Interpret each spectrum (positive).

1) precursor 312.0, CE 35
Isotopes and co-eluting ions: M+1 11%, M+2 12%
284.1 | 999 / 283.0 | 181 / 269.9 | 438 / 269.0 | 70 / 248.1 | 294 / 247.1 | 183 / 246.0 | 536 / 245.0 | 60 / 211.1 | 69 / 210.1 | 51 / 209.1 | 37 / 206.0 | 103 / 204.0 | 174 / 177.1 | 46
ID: Reads as metal adduct ion. This scan alone may not settle the call. Retention 1.7 min.

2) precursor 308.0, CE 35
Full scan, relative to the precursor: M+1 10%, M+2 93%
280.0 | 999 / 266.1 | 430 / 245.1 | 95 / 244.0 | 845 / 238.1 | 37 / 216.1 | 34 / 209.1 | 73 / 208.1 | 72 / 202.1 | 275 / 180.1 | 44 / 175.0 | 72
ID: Reads as inorganic or metal-containing ion. This scan alone may not settle the call. Retention 1.7 min.

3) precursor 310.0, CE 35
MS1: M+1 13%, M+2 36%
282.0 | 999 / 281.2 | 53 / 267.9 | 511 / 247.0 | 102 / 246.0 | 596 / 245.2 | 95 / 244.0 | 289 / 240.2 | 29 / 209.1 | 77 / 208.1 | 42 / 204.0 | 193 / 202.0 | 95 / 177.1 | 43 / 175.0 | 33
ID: Reads as inorganic or metal-containing ion. This scan alone may not settle the call. Retention 1.7 min.

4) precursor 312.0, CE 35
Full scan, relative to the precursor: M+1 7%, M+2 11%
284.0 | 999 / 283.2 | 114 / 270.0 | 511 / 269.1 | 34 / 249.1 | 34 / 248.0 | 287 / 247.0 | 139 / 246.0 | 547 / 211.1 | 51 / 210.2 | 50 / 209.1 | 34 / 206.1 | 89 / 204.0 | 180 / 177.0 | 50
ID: Reads as inorganic or metal-containing ion. This scan alone may not settle the call. Retention 1.7 min.

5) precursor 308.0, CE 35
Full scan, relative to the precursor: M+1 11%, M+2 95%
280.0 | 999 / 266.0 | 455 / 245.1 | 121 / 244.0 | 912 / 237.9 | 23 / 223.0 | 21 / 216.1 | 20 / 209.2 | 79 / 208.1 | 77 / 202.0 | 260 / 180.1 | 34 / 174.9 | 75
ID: Reads as inorganic or metal-containing ion. This scan alone may not settle the call. Retention 1.7 min.

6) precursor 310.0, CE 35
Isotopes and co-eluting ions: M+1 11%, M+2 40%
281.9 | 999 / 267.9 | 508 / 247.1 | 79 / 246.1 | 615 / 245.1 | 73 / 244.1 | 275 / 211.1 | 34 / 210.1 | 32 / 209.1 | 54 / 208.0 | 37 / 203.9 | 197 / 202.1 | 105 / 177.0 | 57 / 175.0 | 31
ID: Reads as inorganic or metal-containing ion. This scan alone may not settle the call. Retention 1.7 min.

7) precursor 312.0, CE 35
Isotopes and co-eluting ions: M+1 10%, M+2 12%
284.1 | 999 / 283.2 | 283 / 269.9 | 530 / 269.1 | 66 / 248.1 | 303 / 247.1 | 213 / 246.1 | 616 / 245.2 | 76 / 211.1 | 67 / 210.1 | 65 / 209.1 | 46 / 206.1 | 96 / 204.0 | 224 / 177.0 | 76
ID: Reads as metal adduct ion. This scan alone may not settle the call. Retention 1.8 min.

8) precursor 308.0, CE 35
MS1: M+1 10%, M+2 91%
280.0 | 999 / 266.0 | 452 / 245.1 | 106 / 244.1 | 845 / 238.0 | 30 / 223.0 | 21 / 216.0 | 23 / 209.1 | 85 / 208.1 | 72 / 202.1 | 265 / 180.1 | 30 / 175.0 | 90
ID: Reads as inorganic or metal-containing ion. This scan alone may not settle the call. Retention 1.8 min.

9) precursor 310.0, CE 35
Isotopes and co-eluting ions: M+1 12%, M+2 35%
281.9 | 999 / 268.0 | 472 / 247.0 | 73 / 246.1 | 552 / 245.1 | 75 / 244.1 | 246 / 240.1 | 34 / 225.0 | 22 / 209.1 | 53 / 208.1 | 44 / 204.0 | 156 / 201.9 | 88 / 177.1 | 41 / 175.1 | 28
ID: Reads as inorganic or metal-containing ion. This scan alone may not settle the call. Retention 1.8 min.

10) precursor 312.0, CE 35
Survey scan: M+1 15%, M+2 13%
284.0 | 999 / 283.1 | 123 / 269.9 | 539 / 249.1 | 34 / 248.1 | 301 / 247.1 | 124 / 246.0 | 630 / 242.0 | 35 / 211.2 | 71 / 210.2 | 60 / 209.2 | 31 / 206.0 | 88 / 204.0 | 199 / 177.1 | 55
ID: Reads as metal adduct ion. This scan alone may not settle the call. Retention 1.8 min.

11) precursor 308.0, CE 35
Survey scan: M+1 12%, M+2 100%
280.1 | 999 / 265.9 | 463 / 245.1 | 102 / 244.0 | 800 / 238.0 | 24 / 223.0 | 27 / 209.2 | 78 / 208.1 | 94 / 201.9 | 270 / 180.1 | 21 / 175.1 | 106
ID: Reads as inorganic or metal-containing ion. This scan alone may not settle the call. Retention 1.8 min.

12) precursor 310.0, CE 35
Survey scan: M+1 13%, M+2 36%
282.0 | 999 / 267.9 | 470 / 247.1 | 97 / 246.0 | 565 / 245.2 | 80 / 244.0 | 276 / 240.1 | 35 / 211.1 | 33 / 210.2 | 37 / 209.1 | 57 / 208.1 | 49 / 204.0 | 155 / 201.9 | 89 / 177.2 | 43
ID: Reads as inorganic or metal-containing ion. This scan alone may not settle the call. Retention 1.8 min.

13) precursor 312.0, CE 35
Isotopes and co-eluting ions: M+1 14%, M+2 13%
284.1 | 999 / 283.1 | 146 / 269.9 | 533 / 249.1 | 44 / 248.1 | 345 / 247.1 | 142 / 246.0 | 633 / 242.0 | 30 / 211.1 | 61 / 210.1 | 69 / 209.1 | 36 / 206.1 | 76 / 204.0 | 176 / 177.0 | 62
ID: Reads as metal adduct ion. This scan alone may not settle the call. Retention 1.8 min.

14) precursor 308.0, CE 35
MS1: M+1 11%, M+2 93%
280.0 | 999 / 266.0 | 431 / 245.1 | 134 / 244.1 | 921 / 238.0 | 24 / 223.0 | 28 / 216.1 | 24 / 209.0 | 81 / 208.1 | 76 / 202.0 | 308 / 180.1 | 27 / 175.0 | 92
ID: Reads as inorganic or metal-containing ion. This scan alone may not settle the call. Retention 1.8 min.

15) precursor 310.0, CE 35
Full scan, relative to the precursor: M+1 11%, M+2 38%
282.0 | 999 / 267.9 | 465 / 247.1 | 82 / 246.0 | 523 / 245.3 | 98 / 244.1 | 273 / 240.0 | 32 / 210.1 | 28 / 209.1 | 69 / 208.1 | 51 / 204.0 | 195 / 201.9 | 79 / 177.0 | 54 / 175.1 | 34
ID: Reads as inorganic or metal-containing ion. This scan alone may not settle the call. Retention 1.8 min.

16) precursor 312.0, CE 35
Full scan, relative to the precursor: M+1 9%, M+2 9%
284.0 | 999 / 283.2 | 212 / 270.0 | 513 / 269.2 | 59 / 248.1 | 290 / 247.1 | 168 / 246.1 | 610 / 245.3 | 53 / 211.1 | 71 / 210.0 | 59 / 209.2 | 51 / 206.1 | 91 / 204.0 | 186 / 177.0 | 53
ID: Reads as inorganic or metal-containing ion. This scan alone may not settle the call. Retention 1.8 min.

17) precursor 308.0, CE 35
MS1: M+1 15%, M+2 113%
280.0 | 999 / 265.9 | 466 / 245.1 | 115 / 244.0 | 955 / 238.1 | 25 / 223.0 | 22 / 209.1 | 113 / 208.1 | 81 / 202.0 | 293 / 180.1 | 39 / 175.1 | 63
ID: Reads as inorganic or metal-containing ion. This scan alone may not settle the call. Retention 1.8 min.

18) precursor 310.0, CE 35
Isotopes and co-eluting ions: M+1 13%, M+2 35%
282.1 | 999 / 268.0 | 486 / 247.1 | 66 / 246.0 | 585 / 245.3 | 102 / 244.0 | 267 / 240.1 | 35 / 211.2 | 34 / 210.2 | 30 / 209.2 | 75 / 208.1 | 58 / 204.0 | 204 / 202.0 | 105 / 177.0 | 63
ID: Reads as inorganic or metal-containing ion. This scan alone may not settle the call. Retention 1.8 min.

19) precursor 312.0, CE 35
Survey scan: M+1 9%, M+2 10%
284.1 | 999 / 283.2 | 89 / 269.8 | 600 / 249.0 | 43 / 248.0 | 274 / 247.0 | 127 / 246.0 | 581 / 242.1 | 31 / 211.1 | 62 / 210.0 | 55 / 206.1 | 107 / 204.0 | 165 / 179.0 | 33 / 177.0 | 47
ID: Reads as inorganic or metal-containing ion. This scan alone may not settle the call. Retention 1.9 min.

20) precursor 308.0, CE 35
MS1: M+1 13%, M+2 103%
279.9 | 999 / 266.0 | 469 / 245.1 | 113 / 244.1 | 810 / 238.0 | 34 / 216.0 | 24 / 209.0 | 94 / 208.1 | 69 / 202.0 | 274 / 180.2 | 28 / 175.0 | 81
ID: Reads as inorganic or metal-containing ion. This scan alone may not settle the call. Retention 1.9 min.

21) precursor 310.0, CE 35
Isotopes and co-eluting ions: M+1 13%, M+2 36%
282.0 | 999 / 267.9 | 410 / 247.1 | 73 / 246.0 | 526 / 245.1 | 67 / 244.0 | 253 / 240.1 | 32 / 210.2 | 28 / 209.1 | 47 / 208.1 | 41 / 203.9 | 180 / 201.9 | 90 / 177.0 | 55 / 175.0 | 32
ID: Reads as inorganic or metal-containing ion. This scan alone may not settle the call. Retention 1.9 min.

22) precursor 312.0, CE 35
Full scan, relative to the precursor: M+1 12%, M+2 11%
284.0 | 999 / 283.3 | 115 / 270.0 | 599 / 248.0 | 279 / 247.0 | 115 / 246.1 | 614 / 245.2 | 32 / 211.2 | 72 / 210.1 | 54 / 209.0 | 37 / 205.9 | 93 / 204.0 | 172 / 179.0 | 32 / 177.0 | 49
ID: Reads as inorganic or metal-containing ion. This scan alone may not settle the call. Retention 1.9 min.

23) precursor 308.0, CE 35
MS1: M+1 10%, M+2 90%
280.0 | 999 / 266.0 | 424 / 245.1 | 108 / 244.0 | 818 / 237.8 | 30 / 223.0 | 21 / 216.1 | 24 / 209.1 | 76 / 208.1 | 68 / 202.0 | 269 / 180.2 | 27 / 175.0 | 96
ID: Reads as inorganic or metal-containing ion. This scan alone may not settle the call. Retention 1.9 min.

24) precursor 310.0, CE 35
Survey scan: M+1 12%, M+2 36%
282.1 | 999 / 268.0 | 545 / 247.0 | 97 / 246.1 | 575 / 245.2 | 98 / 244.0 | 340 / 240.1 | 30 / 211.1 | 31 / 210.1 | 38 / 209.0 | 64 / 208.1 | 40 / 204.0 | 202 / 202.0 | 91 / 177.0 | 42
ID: Reads as inorganic or metal-containing ion. This scan alone may not settle the call. Retention 1.9 min.

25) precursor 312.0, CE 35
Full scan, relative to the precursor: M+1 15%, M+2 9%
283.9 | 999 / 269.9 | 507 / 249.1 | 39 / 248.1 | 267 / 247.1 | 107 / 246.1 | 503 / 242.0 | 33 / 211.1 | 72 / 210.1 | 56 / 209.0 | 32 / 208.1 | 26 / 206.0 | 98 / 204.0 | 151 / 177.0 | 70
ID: Reads as inorganic or metal-containing ion. This scan alone may not settle the call. Retention 1.9 min.

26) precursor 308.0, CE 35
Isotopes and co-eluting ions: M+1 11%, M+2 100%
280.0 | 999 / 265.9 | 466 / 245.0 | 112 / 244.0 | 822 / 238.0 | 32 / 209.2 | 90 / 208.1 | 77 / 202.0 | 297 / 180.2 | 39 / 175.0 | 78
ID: Reads as inorganic or metal-containing ion. This scan alone may not settle the call. Retention 1.9 min.

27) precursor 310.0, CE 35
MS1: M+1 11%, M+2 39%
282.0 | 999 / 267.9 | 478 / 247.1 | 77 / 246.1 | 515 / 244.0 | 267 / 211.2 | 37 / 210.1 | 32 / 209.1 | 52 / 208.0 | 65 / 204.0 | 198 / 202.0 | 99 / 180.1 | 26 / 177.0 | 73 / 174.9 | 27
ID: Reads as inorganic or metal-containing ion. This scan alone may not settle the call. Retention 1.9 min.

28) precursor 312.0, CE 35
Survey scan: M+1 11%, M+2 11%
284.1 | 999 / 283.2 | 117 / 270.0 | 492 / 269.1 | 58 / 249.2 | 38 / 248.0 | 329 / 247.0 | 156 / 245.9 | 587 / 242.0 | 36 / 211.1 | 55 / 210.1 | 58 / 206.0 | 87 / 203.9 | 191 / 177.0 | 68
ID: Reads as inorganic or metal-containing ion. This scan alone may not settle the call. Retention 1.9 min.

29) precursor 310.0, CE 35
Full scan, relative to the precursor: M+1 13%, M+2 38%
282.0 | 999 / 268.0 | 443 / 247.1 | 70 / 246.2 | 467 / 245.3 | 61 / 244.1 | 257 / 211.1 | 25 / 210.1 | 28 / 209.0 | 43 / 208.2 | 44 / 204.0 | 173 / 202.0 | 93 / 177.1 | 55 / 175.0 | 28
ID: Reads as inorganic or metal-containing ion. This scan alone may not settle the call. Retention 1.9 min.

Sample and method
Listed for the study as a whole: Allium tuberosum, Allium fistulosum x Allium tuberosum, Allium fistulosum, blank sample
Instrument: LTQ-FT (Thermo Fisher Scientific)
Run details: cultivar: Kinumidori; tissue: leaf; organism: Allium tuberosum
Title: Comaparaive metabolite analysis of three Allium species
